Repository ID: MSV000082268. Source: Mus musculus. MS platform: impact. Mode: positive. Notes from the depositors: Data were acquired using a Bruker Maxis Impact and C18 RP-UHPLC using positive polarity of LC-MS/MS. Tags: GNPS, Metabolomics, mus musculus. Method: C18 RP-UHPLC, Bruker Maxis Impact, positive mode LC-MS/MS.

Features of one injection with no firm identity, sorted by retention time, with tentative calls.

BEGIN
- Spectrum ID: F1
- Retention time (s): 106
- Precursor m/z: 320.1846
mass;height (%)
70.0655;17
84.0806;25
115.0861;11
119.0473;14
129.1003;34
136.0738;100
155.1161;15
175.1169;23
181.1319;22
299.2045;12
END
By mass alone: 115.0861 C5H11N2O+, 84.0806 C5H10N+, 70.0655 C4H8N+. Commonly read as 84.0806 (lysine or pipecolate immonium), 70.0655 (proline immonium), though other structures fit.

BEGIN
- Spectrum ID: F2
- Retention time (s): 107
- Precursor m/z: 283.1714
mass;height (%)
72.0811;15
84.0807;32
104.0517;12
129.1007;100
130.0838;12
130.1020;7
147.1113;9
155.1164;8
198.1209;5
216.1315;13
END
By mass alone: 72.0811 C4H10N+.

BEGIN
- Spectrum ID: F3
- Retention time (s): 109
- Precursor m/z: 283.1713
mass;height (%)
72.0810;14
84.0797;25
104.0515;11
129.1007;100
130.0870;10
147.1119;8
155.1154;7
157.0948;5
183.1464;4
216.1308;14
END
By mass alone: 147.1119 C6H15N2O2+, 72.0810 C4H10N+.

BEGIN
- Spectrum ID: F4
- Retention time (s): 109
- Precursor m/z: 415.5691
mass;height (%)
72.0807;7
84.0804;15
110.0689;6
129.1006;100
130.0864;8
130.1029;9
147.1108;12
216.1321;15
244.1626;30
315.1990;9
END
By mass alone: 130.0864 C6H12NO2+, 84.0804 C5H10N+, 72.0807 C4H10N+.

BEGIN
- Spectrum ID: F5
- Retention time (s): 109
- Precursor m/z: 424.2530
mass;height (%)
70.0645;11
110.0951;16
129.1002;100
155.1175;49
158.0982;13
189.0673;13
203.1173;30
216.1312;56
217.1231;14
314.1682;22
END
By mass alone: 70.0645 C4H8N+.

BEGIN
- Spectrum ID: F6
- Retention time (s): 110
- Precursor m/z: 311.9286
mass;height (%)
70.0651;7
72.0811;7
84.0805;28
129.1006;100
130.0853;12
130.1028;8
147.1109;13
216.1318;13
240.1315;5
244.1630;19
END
By mass alone: 84.0805 C5H10N+, 72.0811 C4H10N+, 70.0651 C4H8N+. Commonly read as 84.0805 (lysine or pipecolate immonium), though other structures fit.

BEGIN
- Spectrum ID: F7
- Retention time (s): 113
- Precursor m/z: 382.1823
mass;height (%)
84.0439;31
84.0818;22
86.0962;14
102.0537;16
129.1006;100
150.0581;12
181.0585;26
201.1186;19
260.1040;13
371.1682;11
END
By mass alone: 86.0962 C5H12N+, 84.0818 C5H10N+, 84.0439 C4H6NO+. Commonly read as 84.0818 (lysine or pipecolate immonium), 84.0439 (glutamate or glutamine fragment), though other structures fit.

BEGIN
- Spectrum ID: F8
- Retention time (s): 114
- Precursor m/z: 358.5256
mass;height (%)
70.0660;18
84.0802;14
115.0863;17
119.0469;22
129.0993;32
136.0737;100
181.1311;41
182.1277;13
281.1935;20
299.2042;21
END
By mass alone: 115.0863 C5H11N2O+, 84.0802 C5H10N+, 70.0660 C4H8N+. Commonly read as 70.0660 (proline immonium), though other structures fit.

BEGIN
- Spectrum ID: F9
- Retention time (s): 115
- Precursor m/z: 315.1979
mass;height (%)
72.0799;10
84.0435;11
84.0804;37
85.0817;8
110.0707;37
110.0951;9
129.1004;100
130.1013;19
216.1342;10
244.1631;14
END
By mass alone: 110.0707 C5H8N3+, 84.0804 C5H10N+, 72.0799 C4H10N+. Commonly read as 110.0707 (histidine immonium), 84.0804 (lysine or pipecolate immonium), though other structures fit.

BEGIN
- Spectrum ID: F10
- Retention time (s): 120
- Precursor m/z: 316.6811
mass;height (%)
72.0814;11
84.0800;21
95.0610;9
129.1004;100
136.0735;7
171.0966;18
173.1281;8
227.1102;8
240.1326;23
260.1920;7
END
By mass alone: 95.0610 C5H7N2+, 84.0800 C5H10N+, 72.0814 C4H10N+. Commonly read as 84.0800 (lysine or pipecolate immonium), though other structures fit.

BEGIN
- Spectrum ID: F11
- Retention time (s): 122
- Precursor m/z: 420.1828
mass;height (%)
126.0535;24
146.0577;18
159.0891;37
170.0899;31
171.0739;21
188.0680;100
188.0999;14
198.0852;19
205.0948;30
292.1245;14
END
Unassigned.

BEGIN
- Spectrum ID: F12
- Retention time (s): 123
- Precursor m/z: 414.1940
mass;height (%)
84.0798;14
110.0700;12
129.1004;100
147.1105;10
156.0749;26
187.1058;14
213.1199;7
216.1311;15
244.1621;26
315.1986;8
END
By mass alone: 84.0798 C5H10N+.

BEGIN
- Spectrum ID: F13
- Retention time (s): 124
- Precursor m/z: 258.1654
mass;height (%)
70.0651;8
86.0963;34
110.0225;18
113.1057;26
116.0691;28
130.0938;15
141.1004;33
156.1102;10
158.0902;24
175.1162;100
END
Unassigned.

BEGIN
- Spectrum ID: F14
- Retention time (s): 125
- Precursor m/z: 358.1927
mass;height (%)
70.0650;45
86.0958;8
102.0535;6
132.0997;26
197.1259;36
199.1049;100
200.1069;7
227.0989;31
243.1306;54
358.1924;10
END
By mass alone: 86.0958 C5H12N+, 70.0650 C4H8N+. Commonly read as 70.0650 (proline immonium), though other structures fit.

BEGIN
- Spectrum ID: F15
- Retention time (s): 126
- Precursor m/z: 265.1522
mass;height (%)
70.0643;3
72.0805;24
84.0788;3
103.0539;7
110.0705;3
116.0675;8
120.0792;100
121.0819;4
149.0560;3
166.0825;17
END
By mass alone: 72.0805 C4H10N+.

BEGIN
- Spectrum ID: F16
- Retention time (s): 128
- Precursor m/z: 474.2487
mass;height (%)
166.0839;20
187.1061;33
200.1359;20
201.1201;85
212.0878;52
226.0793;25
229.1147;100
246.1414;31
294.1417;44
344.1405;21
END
No confident match or formula.

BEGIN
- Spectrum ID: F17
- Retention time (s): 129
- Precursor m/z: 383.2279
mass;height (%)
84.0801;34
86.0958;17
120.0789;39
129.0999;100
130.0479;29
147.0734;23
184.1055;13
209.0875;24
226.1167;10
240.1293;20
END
By mass alone: 86.0958 C5H12N+, 84.0801 C5H10N+. Commonly read as 86.0958 (leucine or isoleucine immonium), 84.0801 (lysine or pipecolate immonium), though other structures fit.

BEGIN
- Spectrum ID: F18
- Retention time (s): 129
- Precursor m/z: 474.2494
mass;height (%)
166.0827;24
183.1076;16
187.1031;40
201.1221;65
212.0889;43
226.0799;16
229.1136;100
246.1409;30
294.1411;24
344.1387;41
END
No annotation.

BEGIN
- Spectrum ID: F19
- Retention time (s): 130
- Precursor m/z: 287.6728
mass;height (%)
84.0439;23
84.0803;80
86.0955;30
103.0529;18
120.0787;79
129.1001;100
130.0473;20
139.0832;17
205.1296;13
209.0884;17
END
By mass alone: 86.0955 C5H12N+, 84.0803 C5H10N+, 84.0439 C4H6NO+. Commonly read as 86.0955 (leucine or isoleucine immonium), 84.0803 (lysine or pipecolate immonium), 84.0439 (glutamate or glutamine fragment), though other structures fit.

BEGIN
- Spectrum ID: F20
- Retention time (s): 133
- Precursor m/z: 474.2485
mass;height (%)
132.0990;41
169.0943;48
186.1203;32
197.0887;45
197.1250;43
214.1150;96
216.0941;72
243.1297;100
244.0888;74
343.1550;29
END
No annotation.

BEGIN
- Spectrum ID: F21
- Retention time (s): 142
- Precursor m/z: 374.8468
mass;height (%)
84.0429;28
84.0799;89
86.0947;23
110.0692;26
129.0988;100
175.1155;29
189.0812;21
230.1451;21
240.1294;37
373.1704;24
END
By mass alone: 84.0799 C5H10N+. Commonly read as 84.0799 (lysine or pipecolate immonium), though other structures fit.

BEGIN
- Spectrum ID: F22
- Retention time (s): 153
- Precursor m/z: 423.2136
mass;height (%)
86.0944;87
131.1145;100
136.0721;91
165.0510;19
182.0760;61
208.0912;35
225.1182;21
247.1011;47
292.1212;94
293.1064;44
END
Unknown.

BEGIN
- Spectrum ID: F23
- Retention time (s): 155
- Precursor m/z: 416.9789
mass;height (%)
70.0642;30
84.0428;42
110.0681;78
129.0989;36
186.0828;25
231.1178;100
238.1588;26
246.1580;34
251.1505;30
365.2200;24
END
By mass alone: 70.0642 C4H8N+. Commonly read as 70.0642 (proline immonium), though other structures fit.

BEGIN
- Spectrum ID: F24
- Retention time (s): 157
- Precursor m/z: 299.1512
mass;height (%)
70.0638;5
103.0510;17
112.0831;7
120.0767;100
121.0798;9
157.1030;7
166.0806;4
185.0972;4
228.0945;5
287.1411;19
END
Tentative formulas, best first: C16H19N4O2+ (41% of fragment height).

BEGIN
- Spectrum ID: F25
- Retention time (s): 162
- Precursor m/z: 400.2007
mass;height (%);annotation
110.0678;100;
120.0769;51;
166.0556;20;
166.0805;28;
207.1170;68;C16H15+
211.1118;66;C15H15O+
228.1381;43;C15H18NO+
235.1116;51;C17H15O+
286.1556;42;C16H20N3O2+
365.1928;33;
END
Ion formula probably C20H26N5O4+. The call may need more than this one scan.
Candidates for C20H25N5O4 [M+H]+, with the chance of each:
- 0.28 NC(Cc1cnc[nH]1)C(=O)N1CCCC1C(=O)NC(Cc1ccccc1)C(=O)O
- 0.72 something else

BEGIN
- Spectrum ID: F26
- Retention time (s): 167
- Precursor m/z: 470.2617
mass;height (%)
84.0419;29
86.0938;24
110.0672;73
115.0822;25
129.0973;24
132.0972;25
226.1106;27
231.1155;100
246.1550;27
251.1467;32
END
Ion formula probably C21H36N5O7+. The call may need more than this one scan.

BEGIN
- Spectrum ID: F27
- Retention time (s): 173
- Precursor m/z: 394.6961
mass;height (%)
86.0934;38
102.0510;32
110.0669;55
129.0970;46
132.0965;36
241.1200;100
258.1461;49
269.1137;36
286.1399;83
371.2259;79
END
No confident match or formula.

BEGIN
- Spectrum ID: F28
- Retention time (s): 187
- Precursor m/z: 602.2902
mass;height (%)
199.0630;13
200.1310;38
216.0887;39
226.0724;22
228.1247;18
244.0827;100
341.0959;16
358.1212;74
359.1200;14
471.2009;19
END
Tentative formulas, best first: C31H44N3O7S+ (97% of fragment height).

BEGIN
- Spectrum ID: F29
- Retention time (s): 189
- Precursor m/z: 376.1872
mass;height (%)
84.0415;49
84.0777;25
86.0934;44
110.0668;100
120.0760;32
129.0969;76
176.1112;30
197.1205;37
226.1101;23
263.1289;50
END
Ion formula probably C19H26N3O5+. This ion alone may not settle the call.

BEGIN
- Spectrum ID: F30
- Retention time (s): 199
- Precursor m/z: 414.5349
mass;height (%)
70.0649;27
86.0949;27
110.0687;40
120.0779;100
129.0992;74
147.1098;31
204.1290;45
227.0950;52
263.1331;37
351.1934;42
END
By mass alone: 70.0649 C4H8N+. Commonly read as 70.0649 (proline immonium), though other structures fit.

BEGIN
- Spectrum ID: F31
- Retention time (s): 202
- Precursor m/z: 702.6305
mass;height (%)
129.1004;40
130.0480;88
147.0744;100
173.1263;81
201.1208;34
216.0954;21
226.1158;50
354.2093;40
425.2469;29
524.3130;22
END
Unassigned.

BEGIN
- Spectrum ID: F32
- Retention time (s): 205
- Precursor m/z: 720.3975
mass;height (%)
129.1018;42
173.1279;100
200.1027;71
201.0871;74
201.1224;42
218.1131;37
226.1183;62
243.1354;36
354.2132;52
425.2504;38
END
No annotation.

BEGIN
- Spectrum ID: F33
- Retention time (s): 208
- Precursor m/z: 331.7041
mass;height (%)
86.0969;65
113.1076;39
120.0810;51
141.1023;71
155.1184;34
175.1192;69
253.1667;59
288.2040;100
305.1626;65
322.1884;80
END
By mass alone: 113.1076 C6H13N2+, 86.0969 C5H12N+. Commonly read as 86.0969 (leucine or isoleucine immonium), though other structures fit.

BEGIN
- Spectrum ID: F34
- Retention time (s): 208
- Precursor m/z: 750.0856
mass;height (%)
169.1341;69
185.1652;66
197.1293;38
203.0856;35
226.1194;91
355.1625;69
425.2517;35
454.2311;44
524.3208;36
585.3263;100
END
By mass alone: 169.1341 C9H17N2O+.
